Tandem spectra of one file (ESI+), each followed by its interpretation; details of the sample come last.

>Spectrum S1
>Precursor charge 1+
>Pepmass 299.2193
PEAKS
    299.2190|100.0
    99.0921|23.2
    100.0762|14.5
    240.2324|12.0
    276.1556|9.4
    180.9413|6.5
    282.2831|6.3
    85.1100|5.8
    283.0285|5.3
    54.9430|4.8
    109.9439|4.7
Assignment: Fragments with one fitting formula: 99.0921 C5H11N2+. No confident formula. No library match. Eluted at 5.9 min.

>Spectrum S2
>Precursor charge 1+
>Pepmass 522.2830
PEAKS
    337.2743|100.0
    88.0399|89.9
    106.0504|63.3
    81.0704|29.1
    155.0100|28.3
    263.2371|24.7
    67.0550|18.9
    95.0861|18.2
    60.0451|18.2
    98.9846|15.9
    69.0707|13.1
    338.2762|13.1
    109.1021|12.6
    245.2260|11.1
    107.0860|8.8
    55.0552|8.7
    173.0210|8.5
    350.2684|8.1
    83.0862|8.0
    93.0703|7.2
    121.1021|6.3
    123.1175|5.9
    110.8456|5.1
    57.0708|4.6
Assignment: Tentatively the lipid LPS 18:2 (C24H44NO9P, [M+H]+). Eluted at 5.9 min.
Fragment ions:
  55.0552: C4H7+
  57.0708: C4H9+
  60.0451: C2H6NO+
  67.0550: C5H7+
  69.0707: C5H9+
  81.0704: C6H9+
  83.0862: C6H11+
  88.0399: C3H6NO2+
  93.0703: C7H9+
  95.0861: C7H11+
  98.9846: H4O4P+
  106.0504: C3H8NO3+
  107.0860: C8H11+
  109.1021: C8H13+
  121.1021: C9H13+
  123.1175: C9H15+
  155.0100: C3H8O5P+
  173.0210: C3H10O6P+
  245.2260: C18H29+
  263.2371: C18H31O+
  337.2743: C21H37O3+ loss of C3H8NO6P

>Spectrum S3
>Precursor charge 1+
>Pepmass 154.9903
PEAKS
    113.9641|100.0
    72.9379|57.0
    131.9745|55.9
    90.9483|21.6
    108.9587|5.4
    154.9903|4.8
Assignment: Reads as inorganic or metal-containing ion. Eluted at 5.9 min.

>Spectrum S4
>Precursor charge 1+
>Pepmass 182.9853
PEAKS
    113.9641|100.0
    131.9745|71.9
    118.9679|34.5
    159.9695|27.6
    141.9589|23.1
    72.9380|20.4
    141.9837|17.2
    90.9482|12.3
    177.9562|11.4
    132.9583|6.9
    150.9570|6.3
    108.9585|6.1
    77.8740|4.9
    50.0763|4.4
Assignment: Reads as inorganic or metal-containing ion. Eluted at 6.0 min.

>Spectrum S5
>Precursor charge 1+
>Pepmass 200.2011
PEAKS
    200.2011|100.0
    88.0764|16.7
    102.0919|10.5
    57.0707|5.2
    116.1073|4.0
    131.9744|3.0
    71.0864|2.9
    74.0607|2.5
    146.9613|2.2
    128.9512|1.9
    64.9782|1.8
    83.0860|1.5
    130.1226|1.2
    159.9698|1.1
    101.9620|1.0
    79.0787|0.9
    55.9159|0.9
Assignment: [M+H]+ of C12H25NO; probably Dodecanamide, CCCCCCCCCCCC(N)=O or a near isomer. Eluted at 6.0 min.
Ranked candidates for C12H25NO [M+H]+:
  Dodecanamide, CCCCCCCCCCCC(N)=O 79%
  something else 21%
Fragment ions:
  57.0707: C4H9+ loss of C8H17NO
  71.0864: C5H11+ loss of C7H15NO
  74.0607: C3H8NO+ loss of C9H18
  83.0860: C6H11+ loss of C6H15NO
  88.0764: C4H10NO+ loss of C8H16
  102.0919: C5H12NO+ loss of C7H14
  116.1073: C6H14NO+ loss of C6H12
  130.1226: C7H16NO+ loss of C5H10
  200.2011: C12H26NO+ precursor

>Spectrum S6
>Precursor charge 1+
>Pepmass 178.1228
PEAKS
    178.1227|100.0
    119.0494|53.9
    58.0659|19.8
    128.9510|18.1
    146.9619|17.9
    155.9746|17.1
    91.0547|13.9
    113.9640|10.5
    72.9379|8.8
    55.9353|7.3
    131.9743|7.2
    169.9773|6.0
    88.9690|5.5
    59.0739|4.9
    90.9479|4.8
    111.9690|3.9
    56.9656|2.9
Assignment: Ion formula C11H16NO+; adduct and structure open. Eluted at 6.0 min.

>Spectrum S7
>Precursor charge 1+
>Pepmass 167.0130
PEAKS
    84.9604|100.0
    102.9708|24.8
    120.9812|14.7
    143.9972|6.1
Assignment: Reads as inorganic or metal-containing ion. Eluted at 6.0 min.

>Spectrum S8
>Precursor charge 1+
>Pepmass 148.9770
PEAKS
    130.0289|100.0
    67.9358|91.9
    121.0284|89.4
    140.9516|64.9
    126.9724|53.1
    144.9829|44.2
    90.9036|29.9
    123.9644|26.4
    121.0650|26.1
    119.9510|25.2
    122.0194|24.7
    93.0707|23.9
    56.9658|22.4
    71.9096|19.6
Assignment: Reads as inorganic or metal-containing ion. A better scan would help confirm this. Eluted at 6.0 min.

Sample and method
Organism or sample type: Rattus norvegicus
Mass spectrometer: Q Exactive
Preparation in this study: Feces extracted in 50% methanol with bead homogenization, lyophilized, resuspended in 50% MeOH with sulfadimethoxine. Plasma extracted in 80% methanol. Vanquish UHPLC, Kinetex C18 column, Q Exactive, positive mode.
Sample: material: blood plasma; time: time point 4; latitude and longitude as deposited: 42.06 N, 87.67 W; extract: methanol-water methanol-water (4:1); treatment: prebiotic diet (GOS and polydextrose); method: C18 reverse phase, positive mode, Q Exactive; strain: Sprague Dawley; sleep: sleep deprivation
Study: ONR Primary - Stool and Plasma
